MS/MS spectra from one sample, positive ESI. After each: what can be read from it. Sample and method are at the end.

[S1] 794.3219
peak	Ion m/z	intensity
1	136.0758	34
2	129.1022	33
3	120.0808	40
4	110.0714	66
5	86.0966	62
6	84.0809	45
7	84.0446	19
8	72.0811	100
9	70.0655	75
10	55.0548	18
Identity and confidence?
Small ions: 110.0714 C5H8N3+, 86.0966 C5H12N+, 84.0809 C5H10N+, 84.0446 C4H6NO+, 72.0811 C4H10N+, 70.0655 C4H8N+, 55.0548 C4H7+. Possible markers: 110.0714 (histidine immonium), 86.0966 (leucine or isoleucine immonium), 84.0809 (lysine or pipecolate immonium). RT = 4.2 min

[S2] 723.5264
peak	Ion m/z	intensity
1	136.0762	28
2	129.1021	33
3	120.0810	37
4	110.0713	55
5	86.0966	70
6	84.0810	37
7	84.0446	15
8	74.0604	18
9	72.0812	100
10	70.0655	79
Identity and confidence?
Small ions: 110.0713 C5H8N3+, 86.0966 C5H12N+, 84.0810 C5H10N+, 84.0446 C4H6NO+, 74.0604 C3H8NO+, 72.0812 C4H10N+, 70.0655 C4H8N+. Possible markers: 110.0713 (histidine immonium), 86.0966 (leucine or isoleucine immonium), 84.0810 (lysine or pipecolate immonium). Ranked ion formulas (unconfirmed): C39H71N4O8+, score 0.30. RT = 4.2 min

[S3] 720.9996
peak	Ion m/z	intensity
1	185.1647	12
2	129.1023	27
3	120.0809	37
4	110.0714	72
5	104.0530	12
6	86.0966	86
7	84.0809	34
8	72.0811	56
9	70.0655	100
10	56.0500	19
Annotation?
Small ions: 110.0714 C5H8N3+, 86.0966 C5H12N+, 84.0809 C5H10N+, 72.0811 C4H10N+, 70.0655 C4H8N+, 56.0500 C3H6N+. Possible markers: 110.0714 (histidine immonium), 86.0966 (leucine or isoleucine immonium), 84.0809 (lysine or pipecolate immonium). RT = 4.2 min

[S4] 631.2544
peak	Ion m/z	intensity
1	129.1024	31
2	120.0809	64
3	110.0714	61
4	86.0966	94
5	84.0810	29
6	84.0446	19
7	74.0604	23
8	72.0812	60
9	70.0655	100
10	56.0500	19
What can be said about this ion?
Small ions: 110.0714 C5H8N3+, 86.0966 C5H12N+, 84.0810 C5H10N+, 84.0446 C4H6NO+, 74.0604 C3H8NO+, 72.0812 C4H10N+, 70.0655 C4H8N+, 56.0500 C3H6N+. Possible markers: 110.0714 (histidine immonium), 86.0966 (leucine or isoleucine immonium), 84.0810 (lysine or pipecolate immonium). Ranked ion formulas (unconfirmed): C29H39N6O8S+, score 0.08. RT = 4.3 min

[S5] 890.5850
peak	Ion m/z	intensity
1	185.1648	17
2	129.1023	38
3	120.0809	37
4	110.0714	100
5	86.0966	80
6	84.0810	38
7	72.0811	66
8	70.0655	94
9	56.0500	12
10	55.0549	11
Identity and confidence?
Small ions: 110.0714 C5H8N3+, 86.0966 C5H12N+, 84.0810 C5H10N+, 72.0811 C4H10N+, 70.0655 C4H8N+, 56.0500 C3H6N+. Possible markers: 110.0714 (histidine immonium), 86.0966 (leucine or isoleucine immonium), 84.0810 (lysine or pipecolate immonium). RT = 4.3 min

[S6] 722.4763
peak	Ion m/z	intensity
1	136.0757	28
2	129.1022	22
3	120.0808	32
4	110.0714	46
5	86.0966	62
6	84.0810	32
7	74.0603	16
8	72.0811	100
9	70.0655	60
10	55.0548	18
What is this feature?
Small ions: 110.0714 C5H8N3+, 86.0966 C5H12N+, 84.0810 C5H10N+, 74.0603 C3H8NO+, 72.0811 C4H10N+, 70.0655 C4H8N+, 55.0548 C4H7+. Possible markers: 110.0714 (histidine immonium), 86.0966 (leucine or isoleucine immonium), 84.0810 (lysine or pipecolate immonium). RT = 4.3 min

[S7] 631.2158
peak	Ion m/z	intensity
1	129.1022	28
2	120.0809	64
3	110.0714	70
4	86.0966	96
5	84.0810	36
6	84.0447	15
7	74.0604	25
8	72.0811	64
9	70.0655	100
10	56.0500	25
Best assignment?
Small ions: 110.0714 C5H8N3+, 86.0966 C5H12N+, 84.0810 C5H10N+, 84.0447 C4H6NO+, 74.0604 C3H8NO+, 72.0811 C4H10N+, 70.0655 C4H8N+, 56.0500 C3H6N+. Possible markers: 110.0714 (histidine immonium), 86.0966 (leucine or isoleucine immonium), 84.0810 (lysine or pipecolate immonium). RT = 4.3 min

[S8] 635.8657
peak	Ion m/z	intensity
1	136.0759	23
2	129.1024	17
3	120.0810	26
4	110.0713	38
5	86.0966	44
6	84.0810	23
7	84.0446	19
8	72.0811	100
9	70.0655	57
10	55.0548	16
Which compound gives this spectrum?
Small ions: 110.0713 C5H8N3+, 86.0966 C5H12N+, 84.0810 C5H10N+, 84.0446 C4H6NO+, 72.0811 C4H10N+, 70.0655 C4H8N+, 55.0548 C4H7+. Possible markers: 110.0713 (histidine immonium), 86.0966 (leucine or isoleucine immonium), 84.0810 (lysine or pipecolate immonium). RT = 4.3 min

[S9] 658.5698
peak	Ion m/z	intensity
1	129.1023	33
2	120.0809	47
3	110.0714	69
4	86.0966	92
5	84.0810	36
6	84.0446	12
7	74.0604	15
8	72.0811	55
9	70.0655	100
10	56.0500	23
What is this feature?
Small ions: 110.0714 C5H8N3+, 86.0966 C5H12N+, 84.0810 C5H10N+, 84.0446 C4H6NO+, 74.0604 C3H8NO+, 72.0811 C4H10N+, 70.0655 C4H8N+, 56.0500 C3H6N+. Possible markers: 110.0714 (histidine immonium), 86.0966 (leucine or isoleucine immonium), 84.0810 (lysine or pipecolate immonium). RT = 4.3 min

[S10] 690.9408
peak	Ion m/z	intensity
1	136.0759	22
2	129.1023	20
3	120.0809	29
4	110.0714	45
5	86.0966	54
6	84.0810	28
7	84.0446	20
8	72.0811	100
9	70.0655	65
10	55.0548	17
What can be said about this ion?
Small ions: 110.0714 C5H8N3+, 86.0966 C5H12N+, 84.0810 C5H10N+, 84.0446 C4H6NO+, 72.0811 C4H10N+, 70.0655 C4H8N+, 55.0548 C4H7+. Possible markers: 110.0714 (histidine immonium), 86.0966 (leucine or isoleucine immonium), 84.0810 (lysine or pipecolate immonium). RT = 4.3 min

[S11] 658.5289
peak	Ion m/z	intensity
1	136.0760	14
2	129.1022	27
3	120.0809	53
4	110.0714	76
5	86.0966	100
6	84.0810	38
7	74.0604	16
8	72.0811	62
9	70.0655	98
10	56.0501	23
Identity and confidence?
Small ions: 110.0714 C5H8N3+, 86.0966 C5H12N+, 84.0810 C5H10N+, 74.0604 C3H8NO+, 72.0811 C4H10N+, 70.0655 C4H8N+, 56.0501 C3H6N+. Possible markers: 110.0714 (histidine immonium), 86.0966 (leucine or isoleucine immonium), 84.0810 (lysine or pipecolate immonium). RT = 4.3 min

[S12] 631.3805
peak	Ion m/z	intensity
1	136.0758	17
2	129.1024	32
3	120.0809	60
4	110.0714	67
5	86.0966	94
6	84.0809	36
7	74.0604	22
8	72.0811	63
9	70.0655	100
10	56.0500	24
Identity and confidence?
Small ions: 110.0714 C5H8N3+, 86.0966 C5H12N+, 84.0809 C5H10N+, 74.0604 C3H8NO+, 72.0811 C4H10N+, 70.0655 C4H8N+, 56.0500 C3H6N+. Possible markers: 110.0714 (histidine immonium), 86.0966 (leucine or isoleucine immonium), 84.0809 (lysine or pipecolate immonium). RT = 4.3 min

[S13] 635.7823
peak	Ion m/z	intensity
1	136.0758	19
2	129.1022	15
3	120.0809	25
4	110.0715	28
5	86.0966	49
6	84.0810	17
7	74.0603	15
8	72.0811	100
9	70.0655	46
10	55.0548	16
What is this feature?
Small ions: 110.0715 C5H8N3+, 86.0966 C5H12N+, 84.0810 C5H10N+, 74.0603 C3H8NO+, 72.0811 C4H10N+, 70.0655 C4H8N+, 55.0548 C4H7+. Possible markers: 110.0715 (histidine immonium), 86.0966 (leucine or isoleucine immonium), 84.0810 (lysine or pipecolate immonium). RT = 4.3 min

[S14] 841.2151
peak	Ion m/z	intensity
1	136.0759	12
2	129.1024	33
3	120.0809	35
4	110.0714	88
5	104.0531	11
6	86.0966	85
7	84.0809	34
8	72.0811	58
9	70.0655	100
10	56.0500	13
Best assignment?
Small ions: 110.0714 C5H8N3+, 86.0966 C5H12N+, 84.0809 C5H10N+, 72.0811 C4H10N+, 70.0655 C4H8N+, 56.0500 C3H6N+. Possible markers: 110.0714 (histidine immonium), 86.0966 (leucine or isoleucine immonium), 84.0809 (lysine or pipecolate immonium). RT = 4.4 min

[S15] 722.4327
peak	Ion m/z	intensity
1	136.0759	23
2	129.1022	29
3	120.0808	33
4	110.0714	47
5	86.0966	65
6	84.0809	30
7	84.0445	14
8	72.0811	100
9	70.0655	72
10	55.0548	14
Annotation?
Small ions: 110.0714 C5H8N3+, 86.0966 C5H12N+, 84.0809 C5H10N+, 84.0445 C4H6NO+, 72.0811 C4H10N+, 70.0655 C4H8N+, 55.0548 C4H7+. Possible markers: 110.0714 (histidine immonium), 86.0966 (leucine or isoleucine immonium), 84.0809 (lysine or pipecolate immonium). RT = 4.4 min

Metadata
Source: Homo sapiens
Instrument: Q Exactive
Material: feces
Clinical group: rheumatoid arthritis
Treatment: Rox diet
Dataset: Pilot Data - Human Rheumatoid arthritis
Accession: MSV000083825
